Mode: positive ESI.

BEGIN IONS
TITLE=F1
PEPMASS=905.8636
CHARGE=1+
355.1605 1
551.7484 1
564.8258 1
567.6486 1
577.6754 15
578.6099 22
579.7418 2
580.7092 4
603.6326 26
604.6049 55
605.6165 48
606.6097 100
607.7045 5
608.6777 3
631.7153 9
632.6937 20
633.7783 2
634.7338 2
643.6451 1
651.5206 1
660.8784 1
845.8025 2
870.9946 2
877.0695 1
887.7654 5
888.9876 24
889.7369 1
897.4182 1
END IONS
Ion formula probably C57H113N2O5+. This scan alone may not settle the call. Retention time: 4383 s.

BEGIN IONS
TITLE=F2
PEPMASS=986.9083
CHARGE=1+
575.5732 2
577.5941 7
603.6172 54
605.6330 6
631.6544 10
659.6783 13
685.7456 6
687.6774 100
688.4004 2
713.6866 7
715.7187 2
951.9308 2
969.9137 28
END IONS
The ion is C63H120NO6+. This scan alone may not settle the call. Retention time: 4383 s.

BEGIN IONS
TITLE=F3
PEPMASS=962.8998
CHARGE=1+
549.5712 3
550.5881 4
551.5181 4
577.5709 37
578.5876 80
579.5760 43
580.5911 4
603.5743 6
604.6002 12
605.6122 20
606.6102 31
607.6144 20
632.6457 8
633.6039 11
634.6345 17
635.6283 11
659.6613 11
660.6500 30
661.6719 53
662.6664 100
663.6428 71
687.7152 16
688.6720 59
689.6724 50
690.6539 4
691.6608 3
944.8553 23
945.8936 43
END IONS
Ion formula probably C61H118NO6+. What was isolated is the M+2 isotope of that ion. Retention time: 4386 s.

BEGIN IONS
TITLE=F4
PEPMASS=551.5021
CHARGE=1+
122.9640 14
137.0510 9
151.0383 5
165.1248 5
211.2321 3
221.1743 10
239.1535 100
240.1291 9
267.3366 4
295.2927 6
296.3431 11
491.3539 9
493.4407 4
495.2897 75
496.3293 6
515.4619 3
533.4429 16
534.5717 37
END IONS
The ion is C35H67O4+. This scan alone may not settle the call. Retention time: 4387 s.

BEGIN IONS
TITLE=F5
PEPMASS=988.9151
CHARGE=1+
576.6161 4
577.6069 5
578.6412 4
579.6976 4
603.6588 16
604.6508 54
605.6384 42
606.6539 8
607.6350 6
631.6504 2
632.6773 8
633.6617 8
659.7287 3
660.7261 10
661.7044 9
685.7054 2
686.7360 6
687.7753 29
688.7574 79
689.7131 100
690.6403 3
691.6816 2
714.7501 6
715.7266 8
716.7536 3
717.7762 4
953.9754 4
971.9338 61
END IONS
Ion formula probably C63H120NO6+. What was isolated is the M+2 isotope of that ion. Retention time: 4388 s.

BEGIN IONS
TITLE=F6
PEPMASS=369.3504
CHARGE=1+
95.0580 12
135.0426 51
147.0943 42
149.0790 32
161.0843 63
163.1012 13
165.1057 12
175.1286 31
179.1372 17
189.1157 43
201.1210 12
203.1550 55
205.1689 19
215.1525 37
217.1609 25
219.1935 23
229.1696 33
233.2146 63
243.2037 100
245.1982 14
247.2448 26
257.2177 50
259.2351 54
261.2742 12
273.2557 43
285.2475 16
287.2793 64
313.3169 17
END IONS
Ion formula probably C27H45+. This scan alone may not settle the call. Some main peaks are unassigned, so the spectrum may be mixed. Retention time: 4391 s.

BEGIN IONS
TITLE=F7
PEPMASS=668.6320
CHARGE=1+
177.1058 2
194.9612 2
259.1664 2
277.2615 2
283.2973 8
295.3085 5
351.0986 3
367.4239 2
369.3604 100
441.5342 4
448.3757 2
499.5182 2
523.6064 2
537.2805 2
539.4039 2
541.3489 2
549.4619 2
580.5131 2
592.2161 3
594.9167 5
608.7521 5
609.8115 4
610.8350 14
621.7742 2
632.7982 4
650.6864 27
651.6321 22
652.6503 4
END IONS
Ion formula probably C45H82NO2+. Retention time: 4392 s.
Assigned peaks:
  651.6321: C45H81NO+•

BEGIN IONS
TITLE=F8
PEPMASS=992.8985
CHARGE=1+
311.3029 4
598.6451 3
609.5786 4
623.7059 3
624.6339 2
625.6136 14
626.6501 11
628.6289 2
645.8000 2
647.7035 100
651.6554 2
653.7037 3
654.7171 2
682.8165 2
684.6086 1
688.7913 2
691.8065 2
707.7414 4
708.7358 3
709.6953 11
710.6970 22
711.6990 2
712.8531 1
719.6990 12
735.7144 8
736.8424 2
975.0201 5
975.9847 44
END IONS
Ion formula probably C65H118NO5+. Retention time: 4393 s.
Assigned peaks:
  647.7035: C45H91O+
  625.6136: C40H81O4+

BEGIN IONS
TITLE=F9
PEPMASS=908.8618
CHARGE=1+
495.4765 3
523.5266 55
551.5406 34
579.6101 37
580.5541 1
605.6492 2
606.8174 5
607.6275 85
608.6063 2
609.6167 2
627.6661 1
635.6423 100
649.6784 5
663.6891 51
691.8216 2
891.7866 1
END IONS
The ion is C57H114NO6+. Retention time: 4395 s.

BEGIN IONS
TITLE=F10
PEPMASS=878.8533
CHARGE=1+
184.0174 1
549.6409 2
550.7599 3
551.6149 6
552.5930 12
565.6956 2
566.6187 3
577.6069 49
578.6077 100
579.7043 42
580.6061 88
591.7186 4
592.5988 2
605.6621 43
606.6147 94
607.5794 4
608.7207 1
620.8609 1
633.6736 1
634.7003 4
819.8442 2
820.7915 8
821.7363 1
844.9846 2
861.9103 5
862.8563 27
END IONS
Ion formula probably C56H112NO5+. This scan alone may not settle the call. Retention time: 4397 s.

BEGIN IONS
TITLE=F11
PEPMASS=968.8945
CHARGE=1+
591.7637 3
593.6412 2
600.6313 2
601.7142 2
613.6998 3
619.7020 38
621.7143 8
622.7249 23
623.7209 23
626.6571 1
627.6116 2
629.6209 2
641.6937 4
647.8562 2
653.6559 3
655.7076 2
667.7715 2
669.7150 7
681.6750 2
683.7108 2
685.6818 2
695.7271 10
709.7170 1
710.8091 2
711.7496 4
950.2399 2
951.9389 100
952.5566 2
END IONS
Ion formula probably C63H118NO5+. This scan alone may not settle the call. Retention time: 4398 s.

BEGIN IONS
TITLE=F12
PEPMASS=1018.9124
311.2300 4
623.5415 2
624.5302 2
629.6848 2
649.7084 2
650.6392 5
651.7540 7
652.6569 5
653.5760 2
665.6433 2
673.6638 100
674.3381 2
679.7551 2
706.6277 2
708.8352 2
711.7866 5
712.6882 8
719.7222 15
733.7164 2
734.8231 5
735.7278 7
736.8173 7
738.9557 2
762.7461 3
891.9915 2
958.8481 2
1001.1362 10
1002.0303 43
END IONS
Ion formula probably C67H120NO5+. Retention time: 4400 s.
Assigned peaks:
  673.6638: C49H85+
  652.6569: C42H86NO3+

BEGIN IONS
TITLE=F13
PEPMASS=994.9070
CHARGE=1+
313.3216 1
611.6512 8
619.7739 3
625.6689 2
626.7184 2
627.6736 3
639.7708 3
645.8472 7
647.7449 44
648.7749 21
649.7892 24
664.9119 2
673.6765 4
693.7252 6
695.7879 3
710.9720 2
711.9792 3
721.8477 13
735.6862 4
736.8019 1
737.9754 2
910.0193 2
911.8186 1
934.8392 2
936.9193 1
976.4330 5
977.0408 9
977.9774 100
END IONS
Ion formula probably C65H118NO5+. What was isolated is the M+2 isotope of that ion. Retention time: 4401 s.

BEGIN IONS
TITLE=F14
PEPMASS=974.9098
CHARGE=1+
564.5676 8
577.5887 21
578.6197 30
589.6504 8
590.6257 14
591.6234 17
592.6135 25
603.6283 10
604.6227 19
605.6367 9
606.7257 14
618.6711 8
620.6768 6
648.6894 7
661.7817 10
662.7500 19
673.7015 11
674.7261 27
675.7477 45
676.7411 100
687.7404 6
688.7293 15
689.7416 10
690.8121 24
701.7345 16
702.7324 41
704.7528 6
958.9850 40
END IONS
Ion formula probably C62H120NO6+. Retention time: 4405 s.

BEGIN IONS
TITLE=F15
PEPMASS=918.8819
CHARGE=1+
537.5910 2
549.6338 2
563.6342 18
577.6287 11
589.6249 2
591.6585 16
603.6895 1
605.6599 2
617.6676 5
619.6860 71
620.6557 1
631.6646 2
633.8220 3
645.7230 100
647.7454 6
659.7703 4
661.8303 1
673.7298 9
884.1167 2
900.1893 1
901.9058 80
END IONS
Ion formula probably C59H116NO5+. This scan alone may not settle the call. Retention time: 4406 s.

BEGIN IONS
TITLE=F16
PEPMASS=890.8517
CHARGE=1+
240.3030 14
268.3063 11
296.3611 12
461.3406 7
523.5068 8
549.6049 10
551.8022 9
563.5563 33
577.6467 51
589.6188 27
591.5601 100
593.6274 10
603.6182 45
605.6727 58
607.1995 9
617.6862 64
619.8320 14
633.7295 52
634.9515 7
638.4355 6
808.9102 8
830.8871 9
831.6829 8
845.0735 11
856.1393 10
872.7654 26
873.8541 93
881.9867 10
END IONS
Ion formula probably C57H112NO5+. Retention time: 4409 s.

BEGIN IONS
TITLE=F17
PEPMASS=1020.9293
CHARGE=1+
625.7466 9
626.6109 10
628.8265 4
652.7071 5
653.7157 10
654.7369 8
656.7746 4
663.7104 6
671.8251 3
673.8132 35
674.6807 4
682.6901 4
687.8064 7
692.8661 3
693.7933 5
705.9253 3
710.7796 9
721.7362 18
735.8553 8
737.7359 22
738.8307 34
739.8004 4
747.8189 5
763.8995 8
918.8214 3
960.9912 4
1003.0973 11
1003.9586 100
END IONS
Ion formula probably C67H122NO5+. This scan alone may not settle the call. Retention time: 4411 s.

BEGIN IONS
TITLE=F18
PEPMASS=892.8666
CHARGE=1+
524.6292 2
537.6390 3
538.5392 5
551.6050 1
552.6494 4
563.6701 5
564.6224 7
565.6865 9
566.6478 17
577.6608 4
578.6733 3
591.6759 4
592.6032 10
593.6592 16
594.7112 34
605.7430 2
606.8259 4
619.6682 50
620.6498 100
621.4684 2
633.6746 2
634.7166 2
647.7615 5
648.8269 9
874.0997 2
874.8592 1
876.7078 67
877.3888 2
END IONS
Ion formula probably C57H114NO5+. Retention time: 4413 s.

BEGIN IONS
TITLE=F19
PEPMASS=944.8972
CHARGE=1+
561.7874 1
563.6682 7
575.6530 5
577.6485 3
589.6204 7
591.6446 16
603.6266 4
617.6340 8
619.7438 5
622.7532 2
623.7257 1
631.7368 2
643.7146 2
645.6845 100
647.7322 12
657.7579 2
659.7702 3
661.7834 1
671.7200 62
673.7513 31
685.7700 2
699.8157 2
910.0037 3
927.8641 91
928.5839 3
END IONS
Ion formula probably C61H118NO5+. This scan alone may not settle the call. Retention time: 4414 s.

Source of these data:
Source: Homo sapiens
MS platform: LTQ Orbitrap Velos
Time: 3 hours
Method: lipidomics, positive mode
Treatment: MERS-CoV delta35 mutant infection
Material: Calu-3 2B4 cells
Title: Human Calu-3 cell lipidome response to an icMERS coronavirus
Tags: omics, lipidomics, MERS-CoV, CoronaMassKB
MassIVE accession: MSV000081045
